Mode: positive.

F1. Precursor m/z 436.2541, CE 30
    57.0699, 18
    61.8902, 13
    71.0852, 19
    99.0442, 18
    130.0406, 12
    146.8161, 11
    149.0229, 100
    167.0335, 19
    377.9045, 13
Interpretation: Small ions: 99.0442 C5H7O2+, 71.0852 C5H11+, 57.0699 C4H9+. No formula scored well. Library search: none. The spectrum may be mixed. tR 6.0 min.

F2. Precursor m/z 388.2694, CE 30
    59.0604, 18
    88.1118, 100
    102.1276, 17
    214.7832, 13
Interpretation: Best ion formula, uncertain: C20H38NO6+. A better scan would help confirm this. The spectrum may be mixed. tR 6.0 min.
Peak formulas, by exact mass: 88.1118 C5H14N+ | 102.1276 C6H16N+

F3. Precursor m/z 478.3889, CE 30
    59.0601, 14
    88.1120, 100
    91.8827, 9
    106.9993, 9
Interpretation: Best ion formula, uncertain: C29H52NO4+. A better scan would help confirm this. The spectrum may be mixed. tR 6.0 min.
Peak formulas, by exact mass: 88.1120 C5H14N+

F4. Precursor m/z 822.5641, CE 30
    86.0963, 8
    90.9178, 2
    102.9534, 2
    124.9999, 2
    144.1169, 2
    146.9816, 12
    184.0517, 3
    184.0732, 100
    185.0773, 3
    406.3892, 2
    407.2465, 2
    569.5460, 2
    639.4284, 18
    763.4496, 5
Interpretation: A weak lead: PC 38:6;O, C46H80NO9P, [M+H]+. The call may need more than this one scan. tR 6.0 min.
Peak formulas, by exact mass: 86.0963 C5H12N+ | 184.0732 C5H15NO4P+

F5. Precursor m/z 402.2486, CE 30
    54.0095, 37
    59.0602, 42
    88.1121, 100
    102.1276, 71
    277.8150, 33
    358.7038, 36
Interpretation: Best ion formula, uncertain: C20H36NO7+. This ion alone may not settle the call. The spectrum may be mixed. tR 6.0 min.
Peak formulas, by exact mass: 88.1121 C5H14N+ | 102.1276 C6H16N+

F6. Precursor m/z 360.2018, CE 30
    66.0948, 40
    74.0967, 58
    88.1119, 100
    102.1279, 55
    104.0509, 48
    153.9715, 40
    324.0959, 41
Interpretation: Best ion formula, uncertain: C17H30NO7+. This ion alone may not settle the call. The spectrum may be mixed. tR 6.0 min.
Peak formulas, by exact mass: 74.0967 C4H12N+ | 88.1119 C5H14N+ | 102.1279 C6H16N+

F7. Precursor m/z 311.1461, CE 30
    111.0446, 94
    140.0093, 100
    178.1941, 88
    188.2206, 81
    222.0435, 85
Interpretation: Best ion formula, uncertain: C14H24NaO6+. This ion alone may not settle the call. Much of the strong signal is not assigned to this ion. The spectrum may be mixed. tR 6.0 min.

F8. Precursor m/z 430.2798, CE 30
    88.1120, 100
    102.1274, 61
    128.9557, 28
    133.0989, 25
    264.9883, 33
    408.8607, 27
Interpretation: Small ions: 102.1274 C6H16N+, 88.1120 C5H14N+. No formula scored well. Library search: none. The spectrum may be mixed. tR 6.0 min.

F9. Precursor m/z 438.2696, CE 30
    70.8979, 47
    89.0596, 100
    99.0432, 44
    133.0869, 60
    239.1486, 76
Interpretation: Best ion formula, uncertain: C20H40NO9+. A better scan would help confirm this. The spectrum may be mixed. tR 6.0 min.
Peak formulas, by exact mass: 89.0596 C4H9O2+ | 99.0432 C5H7O2+ | 239.1486 C10H23O6+

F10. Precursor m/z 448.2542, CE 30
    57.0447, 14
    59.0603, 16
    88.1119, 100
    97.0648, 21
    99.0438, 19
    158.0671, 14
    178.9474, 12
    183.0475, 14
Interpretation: Best ion formula, uncertain: C21H38NO9+. A better scan would help confirm this. The spectrum may be mixed. tR 6.0 min.
Peak formulas, by exact mass: 88.1119 C5H14N+ | 97.0648 C6H9O+ | 99.0438 C5H7O2+

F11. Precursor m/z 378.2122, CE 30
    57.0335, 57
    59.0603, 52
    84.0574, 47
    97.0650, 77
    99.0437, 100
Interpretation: Likely formula C17H28O8 ([M+NH4]+, ion C17H32NO8+). A better scan would help confirm this. tR 6.0 min.
Structure candidates for C17H28O8 [M+NH4]+, most likely first: C(OCC(COCC1CO1)(COCC1CO1)COCC1CO1)C1CO1, p=34% | CCC(=O)OCC(COC(=O)CC)(COC(=O)CC)COC(=O)CC, p=5% | not listed, p=61%
Peak formulas, by exact mass: 57.0335 C3H5O+ | 97.0650 C6H9O+ | 99.0437 C5H7O2+

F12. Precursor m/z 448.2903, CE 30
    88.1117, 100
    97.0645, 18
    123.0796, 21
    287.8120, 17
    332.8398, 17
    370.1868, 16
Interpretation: Small ions: 97.0645 C6H9O+, 88.1117 C5H14N+. No formula scored well. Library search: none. tR 6.0 min.

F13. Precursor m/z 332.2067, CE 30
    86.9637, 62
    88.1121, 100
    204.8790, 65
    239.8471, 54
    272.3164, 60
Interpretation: Best ion formula, uncertain: C16H30NO6+. A better scan would help confirm this. Much of the strong signal is not assigned to this ion. tR 6.0 min.

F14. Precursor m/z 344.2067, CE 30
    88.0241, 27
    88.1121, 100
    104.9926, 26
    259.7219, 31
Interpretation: Best ion formula, uncertain: C17H30NO6+. This ion alone may not settle the call. The spectrum may be mixed. tR 6.0 min.
Peak formulas, by exact mass: 88.1121 C5H14N+

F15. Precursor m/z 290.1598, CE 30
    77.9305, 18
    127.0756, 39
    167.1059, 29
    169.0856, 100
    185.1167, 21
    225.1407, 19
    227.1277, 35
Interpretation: Likely formula C13H20O6 ([M+NH4]+, ion C13H24NO6+). tR 6.0 min.
Peak formulas, by exact mass: 127.0756 C7H11O2+ | 167.1059 C10H15O2+ | 169.0856 C9H13O3+ | 185.1167 C10H17O3+ | 227.1277 C12H19O4+ loss of CH5NO2

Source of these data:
Species: Caenorhabditis elegans
MS platform: Thermo Orbitrap ID-X Tribrid
Study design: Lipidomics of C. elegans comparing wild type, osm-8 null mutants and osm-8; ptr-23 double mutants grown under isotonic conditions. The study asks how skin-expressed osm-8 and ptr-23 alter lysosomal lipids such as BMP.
Medium: NGM plates with OP50, 51 mM NaCl
Time: day 1 adult
Material: whole worms (day 1 adults)
Genotype: osm-8(dr170) mutant
Method: positive mode lipidomics, C18
Data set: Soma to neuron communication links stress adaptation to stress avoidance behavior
